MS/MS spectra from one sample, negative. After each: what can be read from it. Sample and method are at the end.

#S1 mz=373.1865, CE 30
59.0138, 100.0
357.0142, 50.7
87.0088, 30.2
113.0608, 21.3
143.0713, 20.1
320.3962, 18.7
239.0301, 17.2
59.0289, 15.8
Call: The ion is C18H29O8-. This scan alone may not settle the call. (p = 0.96) The spectrum may be mixed. Observed at 2.6 min.
Peak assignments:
- 59.0138 C2H3O2-
- 87.0088 C3H3O3-
- 113.0608 C6H9O2-
- 143.0713 C7H11O3-

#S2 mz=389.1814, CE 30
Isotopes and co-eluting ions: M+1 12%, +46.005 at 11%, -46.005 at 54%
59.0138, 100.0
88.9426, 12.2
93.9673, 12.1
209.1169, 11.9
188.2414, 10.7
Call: Best ion formula, uncertain: C18H29O9-. (p = 0.57). Observed at 2.6 min.
Peak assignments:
- 59.0138 C2H3O2-

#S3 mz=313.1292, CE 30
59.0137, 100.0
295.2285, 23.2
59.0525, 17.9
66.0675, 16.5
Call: Best ion formula, uncertain: C15H21O7-. (p = 0.50) The spectrum may be mixed. Observed at 2.6 min.
Peak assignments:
- 59.0137 C2H3O2-

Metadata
Organism or sample type: Caenorhabditis elegans
MS platform: Thermo Orbitrap ID-X Tribrid
This injection: genotype: wild type; material: whole worms (day 1 adults); time: day 1 adult; method: negative mode lipidomics, C18; medium: NGM plates with OP50, 51 mM NaCl; chromatography: Reversed phase; Thermo Accucore Vanquish C18+ UHPLC (100 x 2.1mm, 1.5um)
Dataset: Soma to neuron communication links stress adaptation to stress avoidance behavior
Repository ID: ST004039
